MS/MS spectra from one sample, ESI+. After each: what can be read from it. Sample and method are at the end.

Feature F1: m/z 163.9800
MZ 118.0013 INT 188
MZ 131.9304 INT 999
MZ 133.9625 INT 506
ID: Reads as inorganic or metal-containing ion. This scan alone may not settle the call. Estimated probability 0.78. RT = 1106 s

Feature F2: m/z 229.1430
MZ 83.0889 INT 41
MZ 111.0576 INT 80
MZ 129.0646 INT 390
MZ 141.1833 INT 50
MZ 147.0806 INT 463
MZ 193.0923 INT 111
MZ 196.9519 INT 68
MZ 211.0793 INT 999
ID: Tentative composition C12H21O4+. This scan alone may not settle the call. Some main peaks are unassigned, so the spectrum may be mixed. RT = 1103 s

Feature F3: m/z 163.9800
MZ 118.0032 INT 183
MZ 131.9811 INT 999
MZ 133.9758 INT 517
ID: Reads as inorganic or metal-containing ion. This scan alone may not settle the call. Estimated probability 0.78. RT = 1099 s

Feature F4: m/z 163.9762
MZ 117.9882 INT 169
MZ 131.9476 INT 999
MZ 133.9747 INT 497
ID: Reads as inorganic or metal-containing ion. This scan alone may not settle the call. Estimated probability 0.70. RT = 1103 s

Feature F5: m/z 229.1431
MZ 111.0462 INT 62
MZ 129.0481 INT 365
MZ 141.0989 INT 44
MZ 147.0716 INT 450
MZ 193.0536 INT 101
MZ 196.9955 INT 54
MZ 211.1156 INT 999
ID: Tentative composition C12H21O4+. This scan alone may not settle the call. Some main peaks are unassigned, so the spectrum may be mixed. RT = 1099 s

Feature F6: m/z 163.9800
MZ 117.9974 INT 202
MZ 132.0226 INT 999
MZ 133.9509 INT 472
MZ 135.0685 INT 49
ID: Reads as inorganic or metal-containing ion. This scan alone may not settle the call. Estimated probability 0.78. RT = 1101 s

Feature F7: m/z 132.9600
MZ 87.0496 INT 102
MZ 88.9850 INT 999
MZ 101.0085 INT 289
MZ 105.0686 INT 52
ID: Reads as inorganic or metal-containing ion. This scan alone may not settle the call. Estimated probability 0.78. RT = 1099 s

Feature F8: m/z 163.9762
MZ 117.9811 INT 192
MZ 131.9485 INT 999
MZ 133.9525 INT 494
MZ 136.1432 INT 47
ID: Reads as inorganic or metal-containing ion. This scan alone may not settle the call. Estimated probability 0.69. RT = 1104 s

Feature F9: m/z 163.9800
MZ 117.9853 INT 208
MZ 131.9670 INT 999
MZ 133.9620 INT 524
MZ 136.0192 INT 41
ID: Reads as inorganic or metal-containing ion. This scan alone may not settle the call. Estimated probability 0.78. RT = 1098 s

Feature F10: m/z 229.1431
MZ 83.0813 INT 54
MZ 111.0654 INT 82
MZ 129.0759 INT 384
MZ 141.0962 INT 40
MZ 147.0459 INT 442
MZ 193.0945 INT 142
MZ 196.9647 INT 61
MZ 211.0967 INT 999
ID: Tentative composition C12H21O4+. This scan alone may not settle the call. Some main peaks are unassigned, so the spectrum may be mixed. RT = 1100 s

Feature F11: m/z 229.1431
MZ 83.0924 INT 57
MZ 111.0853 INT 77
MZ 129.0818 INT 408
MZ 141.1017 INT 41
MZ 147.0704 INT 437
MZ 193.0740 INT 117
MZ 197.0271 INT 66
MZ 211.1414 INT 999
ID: Tentative composition C12H21O4+. This scan alone may not settle the call. Some main peaks are unassigned, so the spectrum may be mixed. RT = 1105 s

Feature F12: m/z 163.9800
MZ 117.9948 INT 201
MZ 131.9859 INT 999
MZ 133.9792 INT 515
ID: Likely chromium adduct ion: CrC5H6NO2+. This scan alone may not settle the call. Estimated probability 0.69. RT = 1100 s

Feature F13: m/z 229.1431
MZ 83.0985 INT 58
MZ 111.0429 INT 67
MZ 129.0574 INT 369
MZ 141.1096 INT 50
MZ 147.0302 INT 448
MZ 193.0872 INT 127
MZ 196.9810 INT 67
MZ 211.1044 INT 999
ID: Tentative composition C12H21O4+. This scan alone may not settle the call. Some main peaks are unassigned, so the spectrum may be mixed. RT = 1104 s

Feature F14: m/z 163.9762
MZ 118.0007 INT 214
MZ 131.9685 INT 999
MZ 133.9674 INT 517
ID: Reads as inorganic or metal-containing ion. This scan alone may not settle the call. Estimated probability 0.71. RT = 1102 s

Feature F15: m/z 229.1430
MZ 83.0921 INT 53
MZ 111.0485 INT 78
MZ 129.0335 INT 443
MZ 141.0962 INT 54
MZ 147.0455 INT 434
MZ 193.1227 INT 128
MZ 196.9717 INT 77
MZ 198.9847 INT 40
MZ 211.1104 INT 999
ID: Tentative composition C12H21O4+. This scan alone may not settle the call. Some main peaks are unassigned, so the spectrum may be mixed. RT = 1106 s

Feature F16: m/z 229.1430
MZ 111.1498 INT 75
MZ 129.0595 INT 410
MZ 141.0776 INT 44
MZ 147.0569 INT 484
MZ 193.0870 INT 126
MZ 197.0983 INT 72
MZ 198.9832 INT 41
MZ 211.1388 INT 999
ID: Tentative composition C12H21O4+. This scan alone may not settle the call. Some main peaks are unassigned, so the spectrum may be mixed. RT = 1102 s

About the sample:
Species: Homo sapiens
Mass spectrometer: LTQ Orbitrap Velos (Thermo Scientific)
Material: maternal plasma
Data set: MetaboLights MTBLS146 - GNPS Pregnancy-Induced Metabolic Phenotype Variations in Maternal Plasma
